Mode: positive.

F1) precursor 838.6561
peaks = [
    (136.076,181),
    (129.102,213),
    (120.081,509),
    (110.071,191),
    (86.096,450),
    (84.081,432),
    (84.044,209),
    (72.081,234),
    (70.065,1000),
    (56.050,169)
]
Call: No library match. Formula: undetermined. Small ions: 136.076 C8H10NO+, 129.102 C6H13N2O+, 120.081 C8H10N+, 110.071 C5H8N3+, 86.096 C5H12N+, 84.081 C5H10N+, 84.044 C4H6NO+, 72.081 C4H10N+, 70.065 C4H8N+, 56.050 C3H6N+. Often a marker: 136.076 (tyrosine immonium), 120.081 (phenylalanine immonium), 110.071 (histidine immonium); isomers are possible. Eluted at 5.3 min.

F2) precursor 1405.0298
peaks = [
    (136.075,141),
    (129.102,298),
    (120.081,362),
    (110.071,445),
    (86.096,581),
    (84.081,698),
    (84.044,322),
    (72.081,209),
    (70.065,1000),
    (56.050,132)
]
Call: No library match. Formula: undetermined. Small ions: 136.075 C8H10NO+, 129.102 C6H13N2O+, 120.081 C8H10N+, 110.071 C5H8N3+, 86.096 C5H12N+, 84.081 C5H10N+, 84.044 C4H6NO+, 72.081 C4H10N+, 70.065 C4H8N+, 56.050 C3H6N+. Often a marker: 120.081 (phenylalanine immonium), 110.071 (histidine immonium), 86.096 (leucine or isoleucine immonium); isomers are possible. Eluted at 5.3 min.

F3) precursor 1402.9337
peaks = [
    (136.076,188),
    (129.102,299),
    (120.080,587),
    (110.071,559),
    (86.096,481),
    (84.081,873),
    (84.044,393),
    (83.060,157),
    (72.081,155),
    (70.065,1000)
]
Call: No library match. Formula: undetermined. Small ions: 136.076 C8H10NO+, 129.102 C6H13N2O+, 120.080 C8H10N+, 110.071 C5H8N3+, 86.096 C5H12N+, 84.081 C5H10N+, 84.044 C4H6NO+, 83.060 C4H7N2+, 72.081 C4H10N+, 70.065 C4H8N+. Often a marker: 136.076 (tyrosine immonium), 120.080 (phenylalanine immonium), 110.071 (histidine immonium); isomers are possible. Eluted at 5.3 min.

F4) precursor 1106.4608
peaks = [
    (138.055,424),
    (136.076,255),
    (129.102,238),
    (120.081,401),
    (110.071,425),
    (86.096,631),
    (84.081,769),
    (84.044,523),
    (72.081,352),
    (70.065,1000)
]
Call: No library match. Formula: undetermined. Small ions: 138.055 C7H8NO2+, 136.076 C8H10NO+, 129.102 C6H13N2O+, 120.081 C8H10N+, 110.071 C5H8N3+, 86.096 C5H12N+, 84.081 C5H10N+, 84.044 C4H6NO+, 72.081 C4H10N+, 70.065 C4H8N+. Often a marker: 136.076 (tyrosine immonium), 120.081 (phenylalanine immonium), 110.071 (histidine immonium); isomers are possible. Eluted at 5.3 min.

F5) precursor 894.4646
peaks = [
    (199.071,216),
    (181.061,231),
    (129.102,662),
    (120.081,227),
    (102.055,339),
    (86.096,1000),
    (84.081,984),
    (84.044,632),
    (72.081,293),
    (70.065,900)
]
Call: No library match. Formula: undetermined. Small ions: 129.102 C6H13N2O+, 120.081 C8H10N+, 102.055 C4H8NO2+, 86.096 C5H12N+, 84.081 C5H10N+, 84.044 C4H6NO+, 72.081 C4H10N+, 70.065 C4H8N+. Often a marker: 120.081 (phenylalanine immonium), 86.096 (leucine or isoleucine immonium), 84.081 (lysine or pipecolate immonium); isomers are possible. Eluted at 5.3 min.

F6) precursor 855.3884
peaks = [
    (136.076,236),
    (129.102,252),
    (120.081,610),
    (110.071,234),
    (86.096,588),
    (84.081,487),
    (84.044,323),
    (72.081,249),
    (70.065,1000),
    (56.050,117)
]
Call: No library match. Formula: undetermined. Small ions: 136.076 C8H10NO+, 129.102 C6H13N2O+, 120.081 C8H10N+, 110.071 C5H8N3+, 86.096 C5H12N+, 84.081 C5H10N+, 84.044 C4H6NO+, 72.081 C4H10N+, 70.065 C4H8N+, 56.050 C3H6N+. Often a marker: 136.076 (tyrosine immonium), 120.081 (phenylalanine immonium), 110.071 (histidine immonium); isomers are possible. Eluted at 5.4 min.

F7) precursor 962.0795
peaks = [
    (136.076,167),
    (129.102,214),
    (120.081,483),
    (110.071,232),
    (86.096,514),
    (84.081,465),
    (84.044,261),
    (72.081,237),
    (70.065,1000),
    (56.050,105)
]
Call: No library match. Formula: undetermined. Small ions: 136.076 C8H10NO+, 129.102 C6H13N2O+, 120.081 C8H10N+, 110.071 C5H8N3+, 86.096 C5H12N+, 84.081 C5H10N+, 84.044 C4H6NO+, 72.081 C4H10N+, 70.065 C4H8N+, 56.050 C3H6N+. Often a marker: 136.076 (tyrosine immonium), 120.081 (phenylalanine immonium), 110.071 (histidine immonium); isomers are possible. Eluted at 5.4 min.

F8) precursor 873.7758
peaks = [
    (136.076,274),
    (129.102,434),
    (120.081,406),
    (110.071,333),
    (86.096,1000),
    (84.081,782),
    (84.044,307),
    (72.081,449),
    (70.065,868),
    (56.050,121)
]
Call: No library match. Formula: undetermined. Small ions: 136.076 C8H10NO+, 129.102 C6H13N2O+, 120.081 C8H10N+, 110.071 C5H8N3+, 86.096 C5H12N+, 84.081 C5H10N+, 84.044 C4H6NO+, 72.081 C4H10N+, 70.065 C4H8N+, 56.050 C3H6N+. Often a marker: 136.076 (tyrosine immonium), 120.081 (phenylalanine immonium), 110.071 (histidine immonium); isomers are possible. Eluted at 5.4 min.

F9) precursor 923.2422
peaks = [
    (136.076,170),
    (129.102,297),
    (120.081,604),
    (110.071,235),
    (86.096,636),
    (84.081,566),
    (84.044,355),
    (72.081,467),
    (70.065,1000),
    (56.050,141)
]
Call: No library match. Formula: undetermined. Small ions: 136.076 C8H10NO+, 129.102 C6H13N2O+, 120.081 C8H10N+, 110.071 C5H8N3+, 86.096 C5H12N+, 84.081 C5H10N+, 84.044 C4H6NO+, 72.081 C4H10N+, 70.065 C4H8N+, 56.050 C3H6N+. Often a marker: 136.076 (tyrosine immonium), 120.081 (phenylalanine immonium), 110.071 (histidine immonium); isomers are possible. Eluted at 5.4 min.

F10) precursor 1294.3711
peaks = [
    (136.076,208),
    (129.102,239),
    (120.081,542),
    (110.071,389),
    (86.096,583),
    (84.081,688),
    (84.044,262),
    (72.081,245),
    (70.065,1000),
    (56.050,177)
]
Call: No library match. Formula: undetermined. Small ions: 136.076 C8H10NO+, 129.102 C6H13N2O+, 120.081 C8H10N+, 110.071 C5H8N3+, 86.096 C5H12N+, 84.081 C5H10N+, 84.044 C4H6NO+, 72.081 C4H10N+, 70.065 C4H8N+, 56.050 C3H6N+. Often a marker: 136.076 (tyrosine immonium), 120.081 (phenylalanine immonium), 110.071 (histidine immonium); isomers are possible. Eluted at 5.5 min.

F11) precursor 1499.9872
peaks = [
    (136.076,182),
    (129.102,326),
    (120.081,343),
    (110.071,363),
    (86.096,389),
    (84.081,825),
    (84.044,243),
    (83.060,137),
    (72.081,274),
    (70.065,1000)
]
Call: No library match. Formula: undetermined. Small ions: 136.076 C8H10NO+, 129.102 C6H13N2O+, 120.081 C8H10N+, 110.071 C5H8N3+, 86.096 C5H12N+, 84.081 C5H10N+, 84.044 C4H6NO+, 83.060 C4H7N2+, 72.081 C4H10N+, 70.065 C4H8N+. Often a marker: 136.076 (tyrosine immonium), 120.081 (phenylalanine immonium), 110.071 (histidine immonium); isomers are possible. Eluted at 5.5 min.

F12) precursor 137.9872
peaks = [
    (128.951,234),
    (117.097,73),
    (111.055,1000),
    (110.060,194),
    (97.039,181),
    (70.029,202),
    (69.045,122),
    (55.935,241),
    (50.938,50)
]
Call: Likely inorganic or metal-containing ion. A better scan would help confirm this. Eluted at 6.1 min.

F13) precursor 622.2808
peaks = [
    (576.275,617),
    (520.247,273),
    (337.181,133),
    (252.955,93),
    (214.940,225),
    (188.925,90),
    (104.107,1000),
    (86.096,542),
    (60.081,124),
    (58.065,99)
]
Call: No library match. Formula: undetermined. Losses from the precursor: CH2O2 to 576.275. Small ions: 104.107 C5H14NO+, 86.096 C5H12N+, 60.081 C3H10N+, 58.065 C3H8N+. Often a marker: 104.107 (choline); isomers are possible. Eluted at 7.8 min.

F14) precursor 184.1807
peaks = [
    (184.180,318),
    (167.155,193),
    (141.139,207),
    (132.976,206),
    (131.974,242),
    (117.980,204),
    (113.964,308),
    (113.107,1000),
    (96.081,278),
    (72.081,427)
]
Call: Tentative composition C10H22N3+. Eluted at 9.2 min.
Peaks:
- 184.180 = C10H22N3+ precursor
- 167.155 = C10H19N2+ (loss of NH3)
- 141.139 = C8H17N2+ (loss of C2H5N)
- 113.107 = C6H13N2+ (loss of C4H9N)
- 96.081 = C6H10N+ (loss of C4H12N2)
- 72.081 = C4H10N+

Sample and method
Organism: Mus musculus
Instrument: Q Exactive
Sample: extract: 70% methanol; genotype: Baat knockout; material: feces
Dataset: BAAT knockout mouse metabolome
